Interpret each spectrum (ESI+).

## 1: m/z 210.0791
{"peaks": [[210.079,1000,"C7H16NO4S+ precursor"],[100.075,801,"C5H10NO+ methylene-morpholinium"],[86.096,799,"C5H12N+ loss of C2H4O4S"],[123.009,463],[118.087,346],[168.069,271,"C5H14NO3S+ loss of C2H2O"],[128.108,125],[69.070,111,"C5H9+ loss of C2H7NO4S"],[192.068,95,"C7H14NO3S+ loss of H2O"],[135.003,86],[72.080,81,"C4H10N+ loss of C3H6O4S"],[183.090,77],[97.065,69,"C6H9O+ loss of CH7NO3S"],[98.096,57,"C6H12N+ loss of CH4O4S"],[90.047,52],[136.060,52,"C4H10NO4+ loss of C3H6S"],[105.000,51,"C3H5O2S+ loss of C4H11NO2"]]}
Assignment: [M+H]+ of C7H15NO4S, probably 3[N-Morpholino]propane sulfonic acid, O=S(=O)(O)CCCN1CCOCC1. Estimated probability 0.78. It comes off at 16 s.
Candidates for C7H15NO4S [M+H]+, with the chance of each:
  0.78 3[N-Morpholino]propane sulfonic acid, O=S(=O)(O)CCCN1CCOCC1
  0.22 something else

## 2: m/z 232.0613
{"peaks": [[232.060,1000,"C7H15NNaO4S+ precursor"],[144.992,388,"C3H6NaO3S+ loss of C4H9NO"],[128.107,198,"C7H14NO+ loss of HNaO3S"],[100.075,188,"C5H10NO+ methylene-morpholinium"],[110.070,133],[104.068,70],[158.117,67],[70.064,46],[114.093,46],[82.066,36],[150.058,32,"C5H12NO2S+ loss of C2H3NaO2"],[131.112,29],[88.074,26],[166.082,25]]}
Assignment: [M+Na]+ of C7H15NO4S, probably 3[N-Morpholino]propane sulfonic acid, O=S(=O)(O)CCCN1CCOCC1. This scan alone may not settle the call. Estimated probability 0.87. It comes off at 17 s.
Candidates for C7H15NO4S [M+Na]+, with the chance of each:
  0.87 3[N-Morpholino]propane sulfonic acid, O=S(=O)(O)CCCN1CCOCC1
  0.13 something else

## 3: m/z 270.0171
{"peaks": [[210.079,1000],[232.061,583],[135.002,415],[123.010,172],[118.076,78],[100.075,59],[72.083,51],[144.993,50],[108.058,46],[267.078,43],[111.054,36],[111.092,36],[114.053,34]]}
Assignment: The ion is C7H14KNNaO4S+. Another ion of the same compound would help confirm this. Some main peaks are unassigned, so the spectrum may be mixed. It comes off at 18 s.

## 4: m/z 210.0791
{"peaks": [[210.079,1000,"C7H16NO4S+ precursor"],[86.096,738,"C5H12N+ loss of C2H4O4S"],[100.075,587,"C5H10NO+ methylene-morpholinium"],[123.011,284,"C3H7O3S+ loss of C4H9NO"],[132.102,176,"C6H14NO2+ loss of CH2O2S"],[204.000,161],[166.055,100],[70.065,97,"C4H8N+ loss of C3H8O4S"],[128.108,77],[79.022,62],[119.919,61],[133.937,36],[88.076,33,"C4H10NO+ loss of C3H6O3S"],[110.975,33,"CH3O4S+ loss of C6H13N"],[84.082,32,"C5H10N+ loss of C2H6O4S"],[56.966,23]]}
Assignment: [M+H]+ of C7H15NO4S: 3[N-Morpholino]propane sulfonic acid, O=S(=O)(O)CCCN1CCOCC1. This scan alone may not settle the call. Estimated probability 0.91. It comes off at 21 s.
Candidates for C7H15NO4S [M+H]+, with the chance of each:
  0.91 3[N-Morpholino]propane sulfonic acid, O=S(=O)(O)CCCN1CCOCC1
  0.09 something else

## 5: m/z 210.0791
{"peaks": [[86.096,1000,"C5H12N+ loss of C2H4O4S"],[210.079,750,"C7H16NO4S+ precursor"],[100.075,384,"C5H10NO+ loss of C2H6O3S"],[123.011,252,"C3H7O3S+ loss of C4H9NO"],[132.102,252,"C6H14NO2+ loss of CH2O2S"],[166.054,114,"C5H12NO3S+ loss of C2H4O"],[79.020,80],[69.068,73]]}
Assignment: Tentatively 3[N-Morpholino]propane sulfonic acid, O=S(=O)(O)CCCN1CCOCC1 (C7H15NO4S, [M+H]+). Class: Oxazinanes. Estimated probability 0.61. It comes off at 23 s.
Candidates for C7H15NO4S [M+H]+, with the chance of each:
  0.61 3[N-Morpholino]propane sulfonic acid, O=S(=O)(O)CCCN1CCOCC1
  0.39 something else

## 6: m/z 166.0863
{"peaks": [[103.054,1000,"C8H7+ loss of CH5NO2"],[120.081,442,"C8H10N+ loss of CH2O2"],[77.038,236,"C6H5+ loss of C3H7NO2"],[118.065,152,"C8H8N+ loss of CH4O2"],[84.960,127],[160.956,88],[125.088,63]]}
Assignment: Tentatively Phenylalanine, NC(Cc1ccccc1)C(=O)O (C9H11NO2, [M+H]+). Estimated probability 0.64. It comes off at 25 s.
Candidates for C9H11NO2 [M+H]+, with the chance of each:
  0.64 Phenylalanine, NC(Cc1ccccc1)C(=O)O
  0.36 something else

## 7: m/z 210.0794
{"peaks": [[210.080,1000,"C7H16NO4S+ precursor"],[123.011,283,"C3H7O3S+ loss of C4H9NO"],[100.076,156,"C5H10NO+ loss of C2H6O3S"],[166.054,125,"C5H12NO3S+ loss of C2H4O"],[86.097,64,"C5H12N+ loss of C2H4O4S"],[128.109,44],[98.099,16]]}
Assignment: Tentatively 3[N-Morpholino]propane sulfonic acid, O=S(=O)(O)CCCN1CCOCC1 (C7H15NO4S, [M+H]+). Class: Oxazinanes. Estimated probability 0.61. It comes off at 38 s.
Candidates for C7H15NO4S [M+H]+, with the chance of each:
  0.61 3[N-Morpholino]propane sulfonic acid, O=S(=O)(O)CCCN1CCOCC1
  0.39 something else

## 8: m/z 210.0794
{"peaks": [[210.080,1000,"C7H16NO4S+ precursor"],[123.010,324,"C3H7O3S+ loss of C4H9NO"],[100.076,131,"C5H10NO+ methylene-morpholinium"],[166.055,83],[88.075,83,"C4H10NO+ loss of C3H6O3S"],[70.066,64,"C4H8N+ loss of C3H8O4S"],[128.108,49],[114.092,13]]}
Assignment: [M+H]+ of C7H15NO4S, probably 3[N-Morpholino]propane sulfonic acid, O=S(=O)(O)CCCN1CCOCC1. Class: Oxazinanes. Estimated probability 0.84. It comes off at 39 s.
Candidates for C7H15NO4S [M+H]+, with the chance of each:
  0.84 3[N-Morpholino]propane sulfonic acid, O=S(=O)(O)CCCN1CCOCC1
  0.16 something else

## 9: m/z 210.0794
{"peaks": [[210.079,1000,"C7H16NO4S+ precursor"],[123.011,289,"C3H7O3S+ loss of C4H9NO"],[100.075,142,"C5H10NO+ methylene-morpholinium"],[166.054,122,"C5H12NO3S+ loss of C2H4O"],[88.076,88,"C4H10NO+ loss of C3H6O3S"],[98.096,50,"C6H12N+ loss of CH4O4S"],[132.104,44],[183.093,41],[70.065,36,"C4H8N+ loss of C3H8O4S"],[137.112,11],[107.049,11],[165.139,11],[148.046,9]]}
Assignment: [M+H]+ of C7H15NO4S, probably 3[N-Morpholino]propane sulfonic acid, O=S(=O)(O)CCCN1CCOCC1. This scan alone may not settle the call. Estimated probability 0.79. It comes off at 41 s.
Candidates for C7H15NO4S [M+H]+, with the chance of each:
  0.79 3[N-Morpholino]propane sulfonic acid, O=S(=O)(O)CCCN1CCOCC1
  0.21 something else

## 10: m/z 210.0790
{"peaks": [[210.080,1000,"C7H16NO4S+ precursor"],[123.011,365,"C3H7O3S+ loss of C4H9NO"],[100.077,160],[86.096,72,"C5H12N+ loss of C2H4O4S"],[88.076,68,"C4H10NO+ loss of C3H6O3S"],[166.053,60,"C5H12NO3S+ loss of C2H4O"],[70.064,45,"C4H8N+ loss of C3H8O4S"],[128.108,45],[132.115,28]]}
Assignment: [M+H]+ of C7H15NO4S, probably 3[N-Morpholino]propane sulfonic acid, O=S(=O)(O)CCCN1CCOCC1. Class: Oxazinanes. This scan alone may not settle the call. Estimated probability 0.78. It comes off at 56 s.
Candidates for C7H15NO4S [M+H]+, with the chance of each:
  0.78 3[N-Morpholino]propane sulfonic acid, O=S(=O)(O)CCCN1CCOCC1
  0.22 something else

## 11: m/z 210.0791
{"peaks": [[210.079,1000,"C7H16NO4S+ precursor"],[123.011,331,"C3H7O3S+ loss of C4H9NO"],[100.075,241,"C5H10NO+ methylene-morpholinium"],[166.054,123],[86.096,106,"C5H12N+ loss of C2H4O4S"],[128.106,105,"C7H14NO+ loss of H2O3S"],[70.064,22,"C4H8N+ loss of C3H8O4S"]]}
Assignment: [M+H]+ of C7H15NO4S, probably 3[N-Morpholino]propane sulfonic acid, O=S(=O)(O)CCCN1CCOCC1. Class: Oxazinanes. Estimated probability 0.80. It comes off at 57 s.
Candidates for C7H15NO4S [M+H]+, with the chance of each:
  0.80 3[N-Morpholino]propane sulfonic acid, O=S(=O)(O)CCCN1CCOCC1
  0.20 something else

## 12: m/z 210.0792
{"peaks": [[210.079,1000,"C7H16NO4S+ precursor"],[123.011,407,"C3H7O3S+ loss of C4H9NO"],[100.075,191,"C5H10NO+ methylene-morpholinium"],[70.065,71,"C4H8N+ loss of C3H8O4S"],[166.054,68,"C5H12NO3S+ loss of C2H4O"],[88.077,52],[148.044,41],[83.072,32],[148.987,31],[125.020,23],[54.981,19],[114.090,17,"C6H12NO+ loss of CH4O3S"]]}
Assignment: [M+H]+ of C7H15NO4S, probably 3[N-Morpholino]propane sulfonic acid, O=S(=O)(O)CCCN1CCOCC1. Class: Oxazinanes. Estimated probability 0.82. It comes off at 59 s.
Candidates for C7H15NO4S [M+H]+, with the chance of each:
  0.82 3[N-Morpholino]propane sulfonic acid, O=S(=O)(O)CCCN1CCOCC1
  0.18 something else

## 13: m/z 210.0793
{"peaks": [[210.080,1000,"C7H16NO4S+ precursor"],[123.011,356,"C3H7O3S+ loss of C4H9NO"],[100.076,255,"C5H10NO+ methylene-morpholinium"],[132.102,99,"C6H14NO2+ loss of CH2O2S"],[86.096,61,"C5H12N+ loss of C2H4O4S"],[125.019,49]]}
Assignment: [M+H]+ of C7H15NO4S, probably 3[N-Morpholino]propane sulfonic acid, O=S(=O)(O)CCCN1CCOCC1. Class: Oxazinanes. Estimated probability 0.80. It comes off at 74 s.
Candidates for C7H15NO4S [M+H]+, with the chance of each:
  0.80 3[N-Morpholino]propane sulfonic acid, O=S(=O)(O)CCCN1CCOCC1
  0.20 something else

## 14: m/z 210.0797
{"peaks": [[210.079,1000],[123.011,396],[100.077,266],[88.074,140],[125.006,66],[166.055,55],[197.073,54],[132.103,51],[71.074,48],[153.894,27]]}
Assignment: The ion is C7H16NO4S+. This scan alone may not settle the call. It comes off at 77 s.

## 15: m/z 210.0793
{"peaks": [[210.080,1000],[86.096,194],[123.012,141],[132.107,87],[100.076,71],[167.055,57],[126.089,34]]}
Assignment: Ion formula probably C7H16NO4S+. This spectrum alone may not be enough to confirm it. It comes off at 92 s.

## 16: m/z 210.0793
{"peaks": [[210.079,1000,"C7H16NO4S+ precursor"],[123.010,204,"C3H7O3S+ loss of C4H9NO"],[70.066,108,"C4H8N+ loss of C3H8O4S"],[86.096,101,"C5H12N+ loss of C2H4O4S"],[128.105,82],[166.052,69,"C5H12NO3S+ loss of C2H4O"],[100.079,65],[98.097,41,"C6H12N+ loss of CH4O4S"]]}
Assignment: Tentatively 3[N-Morpholino]propane sulfonic acid, O=S(=O)(O)CCCN1CCOCC1 (C7H15NO4S, [M+H]+). This spectrum alone may not be enough to confirm it. Estimated probability 0.66. It comes off at 95 s.
Candidates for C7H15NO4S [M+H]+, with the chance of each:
  0.66 3[N-Morpholino]propane sulfonic acid, O=S(=O)(O)CCCN1CCOCC1
  0.34 something else

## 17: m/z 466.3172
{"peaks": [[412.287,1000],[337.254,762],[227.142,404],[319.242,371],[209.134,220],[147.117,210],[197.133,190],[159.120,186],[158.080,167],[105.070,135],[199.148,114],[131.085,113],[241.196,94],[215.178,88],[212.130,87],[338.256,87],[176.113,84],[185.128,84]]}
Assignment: The ion is C26H44NO6+. This scan alone may not settle the call. It comes off at 280 s.

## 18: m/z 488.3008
{"peaks": [[488.300,1000,"C28H42NO6+ precursor"],[413.266,126,"C26H37O4+ loss of C2H5NO2"],[470.287,111,"C28H40NO5+ loss of H2O"],[405.160,53],[211.162,43],[147.002,36],[305.137,36,"C17H21O5+ loss of C11H21NO"],[197.082,33]]}
Assignment: Ion formula probably C28H42NO6+. Estimated probability 0.74. It comes off at 281 s.

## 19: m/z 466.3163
{"peaks": [[337.252,1000,"C24H33O+ loss of C2H11NO5"],[412.283,938,"C26H38NO3+ loss of 3 H2O"],[158.082,357],[319.242,334,"C24H31+ loss of C2H13NO6"],[213.163,313,"C16H21+"],[209.132,310,"C16H17+"],[159.117,236,"C12H15+"],[227.144,221],[199.149,128,"C15H19+"],[173.133,124,"C13H17+"],[229.159,114],[225.164,106,"C17H21+"],[211.149,104],[183.116,90,"C14H15+"],[147.118,80],[293.232,79,"C15H33O5+ loss of C11H11NO"],[105.070,76,"C8H9+"],[197.134,76]]}
Assignment: [M+H]+ of C26H43NO6, probably glycocholic acid, CC(CCC(=O)NCC(=O)O)C1CCC2C3C(O)CC4CC(O)CCC4(C)C3CC(O)C12C. Class: Steroids and steroid derivatives. Estimated probability 0.85. It comes off at 282 s.
Candidates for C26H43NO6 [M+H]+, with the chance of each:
  0.85 glycocholic acid, CC(CCC(=O)NCC(=O)O)C1CCC2C3C(O)CC4CC(O)CCC4(C)C3CC(O)C12C
  0.15 something else

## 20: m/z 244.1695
{"peaks": [[244.168,1000,"C16H22NO+ precursor"],[159.068,472,"C10H9NO+•"],[172.075,107,"C11H10NO+ loss of C5H12"],[186.091,43,"C12H12NO+ loss of C4H10"],[137.069,20],[99.977,17]]}
Assignment: [M+H]+ of C16H21NO: HHQ, CCCCCCCc1cc(=O)c2ccccc2[nH]1. Class: Quinolines and derivatives. This scan alone may not settle the call. Estimated probability 0.93. It comes off at 303 s.
Candidates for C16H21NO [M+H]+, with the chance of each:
  0.93 HHQ, CCCCCCCc1cc(=O)c2ccccc2[nH]1
  0.07 something else

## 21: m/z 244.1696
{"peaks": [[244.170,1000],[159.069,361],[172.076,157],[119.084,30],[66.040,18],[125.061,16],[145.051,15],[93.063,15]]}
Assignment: The ion is C16H22NO+. This scan alone may not settle the call. It comes off at 328 s.

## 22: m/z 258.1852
{"peaks": [[258.186,1000,"C17H24NO+ precursor"],[159.068,390,"C10H9NO+•"],[172.076,231,"C11H10NO+ loss of C6H14"],[186.091,20,"C12H12NO+ loss of C5H12"],[144.045,20],[106.045,15]]}
Assignment: Tentatively 2-n-octyl-4-hydroxyquinoline, CCCCCCCCc1cc(=O)c2ccccc2[nH]1 (C17H23NO, [M+H]+). Class: Quinolines and derivatives. Estimated probability 0.52. It comes off at 334 s.
Candidates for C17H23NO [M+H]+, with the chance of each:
  0.52 2-n-octyl-4-hydroxyquinoline, CCCCCCCCc1cc(=O)c2ccccc2[nH]1
  0.08 2-(5-methylheptyl)-1H-quinolin-4-one, CCC(C)CCCCc1cc(=O)c2ccccc2[nH]1
  0.40 something else

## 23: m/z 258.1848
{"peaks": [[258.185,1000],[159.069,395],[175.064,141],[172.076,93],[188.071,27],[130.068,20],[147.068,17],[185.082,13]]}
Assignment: The ion is C17H24NO+. This scan alone may not settle the call. It comes off at 341 s.

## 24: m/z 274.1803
{"peaks": [[274.180,1000,"C17H24NO2+ precursor"],[159.068,514,"C10H9NO+•"],[175.062,213,"C10H9NO2+•"],[144.045,122],[186.090,116,"C12H12NO+ loss of C5H12O"],[162.054,88,"C9H8NO2+ loss of C8H16"],[214.128,55],[200.108,51],[94.065,36,"C6H8N+ loss of C11H16O2"]]}
Assignment: Ion formula probably C17H24NO2+. Another ion of the same compound would help confirm this. Estimated probability 0.84. It comes off at 343 s.

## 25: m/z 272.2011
{"peaks": [[272.201,1000,"C18H26NO+ precursor"],[159.068,308,"C10H9NO+•"],[172.077,72],[186.091,30,"C12H12NO+ loss of C6H14"]]}
Assignment: Tentatively 2-Nonylquinolin-4(1h)-One, CCCCCCCCCc1cc(=O)c2ccccc2[nH]1 (C18H25NO, [M+H]+). Class: Quinolines and derivatives. Estimated probability 0.60. It comes off at 363 s.
Candidates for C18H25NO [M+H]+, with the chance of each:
  0.60 2-Nonylquinolin-4(1h)-One, CCCCCCCCCc1cc(=O)c2ccccc2[nH]1
  0.04 3-methyl-2-octyl-1H-quinolin-4-one, CCCCCCCCc1[nH]c2ccccc2c(=O)c1C
  0.36 something else

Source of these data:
Organism or sample type: Pseudomonas aeruginosa
Instrument: impact HD
Time: 48 h
Material: culture in artificial sputum medium
Medium: dialyzed mucin SCFM2 artificial sputum medium
Strain: SH1B (clinical isolate)
Title: Pseudomonas aeruginosa Strains in dBSM SCFM2
